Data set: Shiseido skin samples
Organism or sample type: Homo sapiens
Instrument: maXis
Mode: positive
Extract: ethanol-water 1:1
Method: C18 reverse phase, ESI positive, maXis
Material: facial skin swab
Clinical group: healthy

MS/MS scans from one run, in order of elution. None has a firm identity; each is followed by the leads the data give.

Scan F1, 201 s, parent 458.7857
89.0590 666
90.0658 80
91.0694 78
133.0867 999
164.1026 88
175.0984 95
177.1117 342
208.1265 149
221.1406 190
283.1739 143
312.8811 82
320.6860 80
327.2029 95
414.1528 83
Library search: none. No confident formula. Fragments with one fitting formula: 89.0590 C4H9O2+. Commonly read as 89.0590 (polyethylene glycol unit), though other structures fit.

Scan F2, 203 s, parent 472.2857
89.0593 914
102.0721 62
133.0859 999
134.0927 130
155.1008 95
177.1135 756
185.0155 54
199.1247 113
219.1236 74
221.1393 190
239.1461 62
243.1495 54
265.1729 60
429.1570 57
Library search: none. Tentative formulas, best first: C23H42N3O5S+ (83% of fragment height). Fragments with one fitting formula: 89.0593 C4H9O2+. Commonly read as 89.0593 (polyethylene glycol unit), though other structures fit.

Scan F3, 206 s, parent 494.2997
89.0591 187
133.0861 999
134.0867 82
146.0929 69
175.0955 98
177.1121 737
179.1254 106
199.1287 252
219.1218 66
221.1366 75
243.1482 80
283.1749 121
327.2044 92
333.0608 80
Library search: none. No confident formula. Fragments with one fitting formula: 89.0591 C4H9O2+. Commonly read as 89.0591 (polyethylene glycol unit), though other structures fit.

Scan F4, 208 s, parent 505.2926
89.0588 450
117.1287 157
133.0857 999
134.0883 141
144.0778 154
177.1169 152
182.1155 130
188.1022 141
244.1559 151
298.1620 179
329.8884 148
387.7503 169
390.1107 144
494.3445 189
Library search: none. No confident formula. Fragments with one fitting formula: 117.1287 C7H17O+, 89.0588 C4H9O2+. Commonly read as 89.0588 (polyethylene glycol unit), though other structures fit.

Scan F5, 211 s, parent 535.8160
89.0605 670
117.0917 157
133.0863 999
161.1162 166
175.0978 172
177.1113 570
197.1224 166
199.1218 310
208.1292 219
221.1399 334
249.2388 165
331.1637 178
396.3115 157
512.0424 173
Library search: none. No confident formula. Fragments with one fitting formula: 89.0605 C4H9O2+. Commonly read as 89.0605 (polyethylene glycol unit), though other structures fit.

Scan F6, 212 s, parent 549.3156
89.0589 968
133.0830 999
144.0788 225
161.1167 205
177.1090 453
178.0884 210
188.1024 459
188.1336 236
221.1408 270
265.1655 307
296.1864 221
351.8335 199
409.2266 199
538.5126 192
Best ion formula, uncertain: C23H49O14+. A better scan would help confirm this. Much of the strong signal is not assigned to this ion.

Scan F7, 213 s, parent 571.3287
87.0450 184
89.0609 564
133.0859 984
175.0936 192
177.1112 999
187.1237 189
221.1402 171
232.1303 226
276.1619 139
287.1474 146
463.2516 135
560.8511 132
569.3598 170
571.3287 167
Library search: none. No confident formula. Fragments with one fitting formula: 89.0609 C4H9O2+, 87.0450 C4H7O2+. Commonly read as 89.0609 (polyethylene glycol unit), though other structures fit.

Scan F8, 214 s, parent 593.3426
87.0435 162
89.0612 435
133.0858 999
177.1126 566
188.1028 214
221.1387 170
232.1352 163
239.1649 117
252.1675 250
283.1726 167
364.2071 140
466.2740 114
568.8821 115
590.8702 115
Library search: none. No confident formula. Fragments with one fitting formula: 89.0612 C4H9O2+, 87.0435 C4H7O2+. Commonly read as 89.0612 (polyethylene glycol unit), though other structures fit.

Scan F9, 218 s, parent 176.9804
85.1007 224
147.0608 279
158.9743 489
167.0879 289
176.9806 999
Best ion formula, uncertain: C6H2NaO5+. This ion alone may not settle the call.

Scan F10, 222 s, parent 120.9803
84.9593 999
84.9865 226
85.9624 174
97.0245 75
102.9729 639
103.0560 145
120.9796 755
Reads as inorganic or metal-containing ion. A better scan would help confirm this.

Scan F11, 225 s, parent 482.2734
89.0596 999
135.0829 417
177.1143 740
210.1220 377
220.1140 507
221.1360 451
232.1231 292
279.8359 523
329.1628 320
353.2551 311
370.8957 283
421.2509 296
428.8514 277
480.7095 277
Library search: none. No confident formula. Fragments with one fitting formula: 89.0596 C4H9O2+. Commonly read as 89.0596 (polyethylene glycol unit), though other structures fit.

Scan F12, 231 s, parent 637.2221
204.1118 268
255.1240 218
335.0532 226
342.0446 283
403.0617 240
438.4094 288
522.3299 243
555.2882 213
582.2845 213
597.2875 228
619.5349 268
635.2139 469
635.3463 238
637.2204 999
Best ion formula, uncertain: C32H38NaO12+. A better scan would help confirm this.

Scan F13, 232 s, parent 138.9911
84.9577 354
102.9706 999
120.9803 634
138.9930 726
Reads as calcium adduct ion (CaCH7O5+).

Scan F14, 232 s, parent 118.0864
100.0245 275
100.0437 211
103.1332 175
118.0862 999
Best ion formula, uncertain: C5H12NO2+.

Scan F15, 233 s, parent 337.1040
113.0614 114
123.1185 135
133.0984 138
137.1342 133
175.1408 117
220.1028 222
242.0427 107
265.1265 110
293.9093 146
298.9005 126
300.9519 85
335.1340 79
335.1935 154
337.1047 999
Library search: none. No confident formula. Fragments with one fitting formula: 137.1342 C10H17+, 123.1185 C9H15+, 113.0614 C6H9O2+.

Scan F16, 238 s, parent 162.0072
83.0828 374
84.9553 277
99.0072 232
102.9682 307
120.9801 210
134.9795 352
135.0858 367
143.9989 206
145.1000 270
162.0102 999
Reads as inorganic or metal-containing ion. A better scan would help confirm this.

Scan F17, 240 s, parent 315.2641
212.2009 999 C13H26NO+
213.2026 107
315.2645 158 precursor
Tentatively 2-[3-(decanoylamino)propyl-dimethylazaniumyl]acetate, CCCCCCCCCC(=O)NCCC[N+](C)(C)CC(=O)[O-] (C17H34N2O3, [M+H]+).
Ranked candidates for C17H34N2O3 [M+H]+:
  68% 2-[3-(decanoylamino)propyl-dimethylazaniumyl]acetate, CCCCCCCCCC(=O)NCCC[N+](C)(C)CC(=O)[O-]
  32% other

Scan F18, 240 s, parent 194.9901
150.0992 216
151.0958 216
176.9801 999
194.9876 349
Best ion formula, uncertain: C6H4NaO6+.
Ranked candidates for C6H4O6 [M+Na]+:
  28% Tetrahydroxyquinone, O=C1C(O)=C(O)C(=O)C(O)=C1O
  72% other

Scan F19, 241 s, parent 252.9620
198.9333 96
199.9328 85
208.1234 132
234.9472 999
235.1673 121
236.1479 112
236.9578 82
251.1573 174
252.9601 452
Reads as inorganic or metal-containing ion. A better scan would help confirm this.

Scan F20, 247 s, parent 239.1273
99.0831 113
105.0329 107 C7H5O+
105.0503 70
106.0332 51
117.0916 280 C6H13O2+
123.0474 42
125.0944 39
135.0760 43
163.0759 999 C10H11O2+ (loss of C3H8O2)
164.0778 161
202.8998 39
222.0793 48
223.1337 58
239.1285 77 precursor
C13H19O4+; most likely C13H18O4 as [M+H]+. No structure assigned. Class: Benzene and substituted derivatives. A better scan would help confirm this.
Ranked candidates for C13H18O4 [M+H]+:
  29% 1-(2-hydroxypropoxy)propan-2-yl benzoate, CC(O)COCC(C)OC(=O)c1ccccc1
  6% 1-(1-hydroxypropan-2-yloxy)propan-2-yl benzoate, CC(CO)OCC(C)OC(=O)c1ccccc1
  65% other

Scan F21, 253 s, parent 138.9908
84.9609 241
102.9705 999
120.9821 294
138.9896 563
Reads as calcium adduct ion (CaCH7O5+).

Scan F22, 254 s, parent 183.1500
96.1211 173
111.1175 730 C8H15+ (loss of C2H4N2O)
112.1206 220
115.9703 210
138.1274 999 C9H16N+ (loss of CH3NO)
141.9654 239
153.0548 203
159.9672 417
162.0099 229
165.1397 447 C10H17N2+ (loss of H2O)
174.0447 184
183.1498 982 precursor
Best ion formula, uncertain: C10H19N2O+.
Ranked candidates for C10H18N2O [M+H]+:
  12% 3,3-dimethyl-1,4,4a,5,6,7,8,8a-octahydroquinoxalin-2-one, CC1(C)NC2CCCCC2NC1=O
  88% other

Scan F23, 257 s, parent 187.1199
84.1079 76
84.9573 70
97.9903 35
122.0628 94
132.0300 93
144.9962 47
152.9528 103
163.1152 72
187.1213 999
The ion is C10H16N2Na+. This ion alone may not settle the call.

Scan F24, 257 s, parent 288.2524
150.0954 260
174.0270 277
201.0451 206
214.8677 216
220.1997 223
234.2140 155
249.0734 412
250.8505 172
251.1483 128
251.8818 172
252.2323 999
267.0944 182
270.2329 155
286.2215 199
Best ion formula, uncertain: C16H34NO3+. A better scan would help confirm this. Much of the strong signal is not assigned to this ion.

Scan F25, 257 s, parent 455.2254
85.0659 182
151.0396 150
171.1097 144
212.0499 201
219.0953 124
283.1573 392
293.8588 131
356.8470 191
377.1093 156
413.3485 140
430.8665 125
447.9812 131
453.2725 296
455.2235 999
The ion is C21H36NaO9+. This ion alone may not settle the call.

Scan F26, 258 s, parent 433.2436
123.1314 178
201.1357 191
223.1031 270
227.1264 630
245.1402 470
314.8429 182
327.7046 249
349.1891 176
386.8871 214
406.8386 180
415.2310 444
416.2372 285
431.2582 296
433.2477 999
The ion is C21H37O9+. A better scan would help confirm this.

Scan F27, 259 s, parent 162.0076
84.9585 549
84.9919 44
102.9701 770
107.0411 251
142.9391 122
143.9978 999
Reads as inorganic or metal-containing ion.

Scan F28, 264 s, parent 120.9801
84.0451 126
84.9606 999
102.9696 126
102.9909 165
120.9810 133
Reads as calcium adduct ion (CaCH5O4+). A better scan would help confirm this.

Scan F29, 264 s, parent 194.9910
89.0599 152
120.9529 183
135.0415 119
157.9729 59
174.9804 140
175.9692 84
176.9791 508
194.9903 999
Best ion formula, uncertain: C6H4NaO6+. A better scan would help confirm this.
